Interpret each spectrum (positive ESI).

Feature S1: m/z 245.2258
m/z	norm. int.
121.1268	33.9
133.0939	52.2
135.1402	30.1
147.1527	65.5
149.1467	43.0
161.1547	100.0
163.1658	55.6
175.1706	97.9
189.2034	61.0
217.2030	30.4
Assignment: Ion formula probably C18H29+. Another ion of the same compound would help confirm this. Some main peaks are unassigned, so the spectrum may be mixed. Retention 5.9 min.

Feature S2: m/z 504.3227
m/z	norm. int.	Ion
319.1093	5.4	C17H20O4P+
375.1720	100.0	C21H28O4P+
431.2345	69.9	C25H36O4P+ (C4H11N lost)
487.2970	21.4	C29H44O4P+ (NH3 lost)
Assignment: Ion formula probably C29H47NO4P+. (p = 0.59). Retention 5.9 min.
Structure candidates for C29H43O4P [M+NH4]+, most likely first: CC(C)(C)c1cc2c(c(C(C)(C)C)c1)OP(=O)(O)Oc1c(cc(C(C)(C)C)cc1C(C)(C)C)C2, p=47%; not listed, p=53%

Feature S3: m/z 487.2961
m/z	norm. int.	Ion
263.0465	1.3
319.1093	19.6	C17H20O4P+
375.1719	100.0	C21H28O4P+
431.2345	15.2	C25H36O4P+ (C4H8 lost)
Assignment: [M+H]+ of C29H43O4P; best candidate, uncertain: CC(C)(C)c1cc2c(c(C(C)(C)C)c1)OP(=O)(O)Oc1c(cc(C(C)(C)C)cc1C(C)(C)C)C2. Likely class: Organic phosphoric acids and derivatives. (p = 0.54). Retention 5.9 min.
Structure candidates for C29H43O4P [M+H]+, most likely first: CC(C)(C)c1cc2c(c(C(C)(C)C)c1)OP(=O)(O)Oc1c(cc(C(C)(C)C)cc1C(C)(C)C)C2, p=54%; CC(C)(C)c1ccc2c(C(C)(C)C)c1Cc1c(C(C)(C)C)ccc(c1C(C)(C)C)OP(=O)(O)O2, p=4%; COP1(=O)Oc2c(cc(C(C)(C)C)cc2C(C)(C)C)-c2cc(C(C)(C)C)cc(C(C)(C)C)c2O1, p=4%; CC(C)(C)c1cc2c(c(C(C)(C)C)c1)Cc1c(cc(C(C)(C)C)cc1C(C)(C)C)OP(=O)(O)O2, p=4%; not listed, p=34%

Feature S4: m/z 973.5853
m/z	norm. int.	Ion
262.9970	5.5
319.0881	10.8
375.1109	54.8	C16H25O6P2+
431.1744	45.1	C20H33O6P2+
487.2191	100.0
487.8329	2.8
Assignment: Ion formula probably C58H87O8P2+. A better scan would help confirm this. (p = 0.82). Retention 6.0 min.
Structure candidates for C29H43O4P [2M+H]+, most likely first: CC(C)(C)c1cc2c(c(C(C)(C)C)c1)OP(=O)(O)Oc1c(cc(C(C)(C)C)cc1C(C)(C)C)C2, p=30%; not listed, p=70%

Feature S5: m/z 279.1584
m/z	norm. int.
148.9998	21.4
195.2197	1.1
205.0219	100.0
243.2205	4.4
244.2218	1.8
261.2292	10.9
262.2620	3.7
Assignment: The ion is C16H23O4+. A better scan would help confirm this. Some main peaks are unassigned, so the spectrum may be mixed. Retention 6.0 min.

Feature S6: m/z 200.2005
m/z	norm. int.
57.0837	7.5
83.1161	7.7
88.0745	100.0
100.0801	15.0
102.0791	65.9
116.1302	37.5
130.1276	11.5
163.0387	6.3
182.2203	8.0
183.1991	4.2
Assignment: Ion formula probably C12H26NO+. Some main peaks are unassigned, so the spectrum may be mixed. Retention 6.0 min.

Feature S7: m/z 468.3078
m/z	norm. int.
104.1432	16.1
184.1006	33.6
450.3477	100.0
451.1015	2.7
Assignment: Ion formula probably C22H47NO7P+. Some main peaks are unassigned, so the spectrum may be mixed. Retention 6.1 min.

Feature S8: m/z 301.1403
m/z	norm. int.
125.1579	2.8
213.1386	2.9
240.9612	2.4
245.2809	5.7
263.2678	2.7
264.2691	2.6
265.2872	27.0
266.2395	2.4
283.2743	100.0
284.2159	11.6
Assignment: The ion is C16H22NaO4+. Another ion of the same compound would help confirm this. Retention 6.3 min.

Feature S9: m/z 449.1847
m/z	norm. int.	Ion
117.0099	100.0
147.0207	56.3	C5H8O3P+
149.0362	14.0	C5H10O3P+
165.0311	23.3	C5H10O4P+
179.0469	14.5	C6H12O4P+
213.0078	17.9	C5H11O5P2+
243.0183	89.1	C6H13O6P2+
353.1879	8.8	C19H30O4P+ (CH5O3P lost)
361.0964	16.7	C15H23O6P2+ (C5H12O lost)
417.1588	19.7	C19H31O6P2+ (CH4O lost)
Assignment: Ion formula probably C20H35O7P2+. (p = 0.58). Retention 6.3 min.

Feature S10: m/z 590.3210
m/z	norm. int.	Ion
104.1067	21.8	C5H14NO+
133.0858	3.2
146.9817	56.7	C2H5NaO4P+
291.2318	3.3
385.2735	24.9	C25H37O3+
407.2551	31.2
487.1294	1.8
487.2223	1.7
531.2472	100.0	C27H41NaO7P+ (C3H9N lost)
590.3216	4.3	precursor
Assignment: Probably LPC 22:6, C30H50NO7P, as [M+Na]+. (p = 0.76). Retention 6.3 min.

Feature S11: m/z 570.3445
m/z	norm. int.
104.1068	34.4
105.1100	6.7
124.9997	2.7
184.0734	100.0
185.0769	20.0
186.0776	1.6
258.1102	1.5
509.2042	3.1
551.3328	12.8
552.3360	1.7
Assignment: Probably LPC 22:6, C30H50NO7P, as [M+H]+. The selected precursor is its M+2 isotope peak. (p = 0.75). Retention 6.5 min.

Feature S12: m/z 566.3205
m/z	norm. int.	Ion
104.1067	37.7	C5H14NO+
146.9818	4.3	C2H5NaO4P+
361.2733	1.2
383.2555	1.7
507.2478	100.0	C25H41NaO7P+ (C3H9N lost)
508.2467	2.1
566.3215	13.1	precursor
Assignment: Probably LPC 20:4, C28H50NO7P, as [M+Na]+. (p = 0.89). Retention 6.6 min.

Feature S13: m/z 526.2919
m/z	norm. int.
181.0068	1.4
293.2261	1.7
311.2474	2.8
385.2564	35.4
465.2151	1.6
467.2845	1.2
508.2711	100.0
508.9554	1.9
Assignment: The ion is C27H45NO7P+. A better scan would help confirm this. Some main peaks are unassigned, so the spectrum may be mixed. Retention 6.6 min.

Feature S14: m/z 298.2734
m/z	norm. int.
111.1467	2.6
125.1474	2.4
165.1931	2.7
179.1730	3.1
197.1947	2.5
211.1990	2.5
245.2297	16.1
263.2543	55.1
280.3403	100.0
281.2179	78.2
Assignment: Ion formula probably C18H36NO2+. Some main peaks are unassigned, so the spectrum may be mixed. Retention 6.7 min.

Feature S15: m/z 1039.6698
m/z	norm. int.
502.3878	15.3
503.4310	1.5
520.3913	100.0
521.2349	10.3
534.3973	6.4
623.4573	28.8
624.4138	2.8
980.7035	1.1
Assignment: Ion formula probably C52H101N2O14P2+. A better scan would help confirm this. Some main peaks are unassigned, so the spectrum may be mixed. Retention 6.8 min.

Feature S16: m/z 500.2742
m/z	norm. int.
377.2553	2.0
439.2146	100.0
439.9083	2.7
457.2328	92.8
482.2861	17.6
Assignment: The ion is C23H44NNaO7P+. A better scan would help confirm this. Some main peaks are unassigned, so the spectrum may be mixed. Retention 7.0 min.

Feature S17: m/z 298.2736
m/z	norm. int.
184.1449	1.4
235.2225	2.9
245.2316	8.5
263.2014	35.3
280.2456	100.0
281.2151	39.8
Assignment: The ion is C18H36NO2+. A better scan would help confirm this. Some main peaks are unassigned, so the spectrum may be mixed. Retention 7.0 min.

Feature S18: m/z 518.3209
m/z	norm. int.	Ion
104.1069	2.3
146.9819	100.0	C2H5NaO4P+
239.2372	1.3
257.2479	1.8
313.2741	73.5	C19H37O3+
314.2776	3.5
335.2559	3.5
459.2488	99.9	C21H41NaO7P+ (C3H9N lost)
460.2515	5.8
518.3222	20.7	precursor
Assignment: Tentatively the lipid LPC 16:0 (C24H50NO7P, [M+Na]+). (p = 0.64). Retention 7.1 min.

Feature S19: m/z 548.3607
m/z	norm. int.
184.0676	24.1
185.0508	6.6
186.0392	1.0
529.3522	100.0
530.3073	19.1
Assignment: Ion formula probably C28H53NO7P+. The selected precursor is its M+2 isotope peak. (p = 0.57). Retention 7.2 min.

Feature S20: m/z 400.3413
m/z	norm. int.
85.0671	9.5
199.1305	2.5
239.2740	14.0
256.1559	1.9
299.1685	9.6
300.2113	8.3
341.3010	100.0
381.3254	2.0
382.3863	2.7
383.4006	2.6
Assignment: Ion formula probably C23H46NO4+. A better scan would help confirm this. Some main peaks are unassigned, so the spectrum may be mixed. Retention 7.2 min.

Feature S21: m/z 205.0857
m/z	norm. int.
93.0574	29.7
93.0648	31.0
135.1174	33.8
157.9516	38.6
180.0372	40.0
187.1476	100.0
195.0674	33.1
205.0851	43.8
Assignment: Ion formula probably C12H13O3+. A better scan would help confirm this. Retention 7.2 min.

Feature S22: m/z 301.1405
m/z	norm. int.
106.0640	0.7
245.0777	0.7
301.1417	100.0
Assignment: The ion is C16H22NaO4+. A better scan would help confirm this. Retention 7.2 min.

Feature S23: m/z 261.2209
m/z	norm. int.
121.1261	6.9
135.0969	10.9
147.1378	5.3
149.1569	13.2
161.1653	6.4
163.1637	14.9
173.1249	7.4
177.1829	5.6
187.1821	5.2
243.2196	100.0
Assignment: No confident match or formula. Retention 7.3 min.

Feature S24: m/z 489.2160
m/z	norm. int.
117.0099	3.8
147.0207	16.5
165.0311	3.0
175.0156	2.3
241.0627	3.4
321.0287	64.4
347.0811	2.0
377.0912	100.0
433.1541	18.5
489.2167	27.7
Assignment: Ranked ion formulas (unconfirmed): C23H39O7P2+ 0.15. Mass differences fit C4H8 to 433.1541. Retention 7.4 min.

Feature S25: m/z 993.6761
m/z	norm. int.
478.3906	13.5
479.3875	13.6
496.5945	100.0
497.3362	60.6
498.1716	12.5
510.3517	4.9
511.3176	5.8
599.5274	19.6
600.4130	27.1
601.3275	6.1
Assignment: Ion formula probably C48H101N2O14P2+. The selected precursor is its M+2 isotope peak. Retention 7.5 min.

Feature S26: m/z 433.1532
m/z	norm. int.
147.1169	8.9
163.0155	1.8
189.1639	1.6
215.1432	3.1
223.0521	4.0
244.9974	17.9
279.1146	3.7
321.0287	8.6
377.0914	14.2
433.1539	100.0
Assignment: Ranked ion formulas (unconfirmed): C19H31O7P2+ 0.42; C24H27NaO4P+ 0.09. Mass differences fit C4H8 to 377.0914. Fragments with one fitting formula: 147.1169 C11H15+. Retention 7.5 min.

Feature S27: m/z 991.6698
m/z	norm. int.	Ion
478.3021	16.6	C23H44NO9+
496.3261	100.0
510.3445	5.6
599.4195	37.6	C30H65O7P2+
Assignment: The ion is C48H101N2O14P2+. A better scan would help confirm this. (p = 0.97). Retention 7.6 min.

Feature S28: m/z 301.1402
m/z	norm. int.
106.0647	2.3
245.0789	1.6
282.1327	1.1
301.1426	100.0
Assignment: The ion is C16H22NaO4+. Another ion of the same compound would help confirm this. Retention 7.6 min.

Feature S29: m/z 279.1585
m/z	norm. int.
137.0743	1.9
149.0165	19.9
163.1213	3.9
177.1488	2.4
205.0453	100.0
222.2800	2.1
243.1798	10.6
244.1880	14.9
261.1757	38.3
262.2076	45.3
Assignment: The ion is C16H23O4+. A better scan would help confirm this. Some main peaks are unassigned, so the spectrum may be mixed. Retention 7.6 min.

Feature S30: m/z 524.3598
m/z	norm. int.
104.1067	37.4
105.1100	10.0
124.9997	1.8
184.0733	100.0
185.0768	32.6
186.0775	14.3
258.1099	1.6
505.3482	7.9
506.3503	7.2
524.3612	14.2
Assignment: Ion formula probably C26H53NO7P+. The selected precursor is its M+2 isotope peak. (p = 0.78). Retention 7.6 min.

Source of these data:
Species: Homo sapiens
Extract: modified Folch chloroform/methanol
Material: plasma
Method: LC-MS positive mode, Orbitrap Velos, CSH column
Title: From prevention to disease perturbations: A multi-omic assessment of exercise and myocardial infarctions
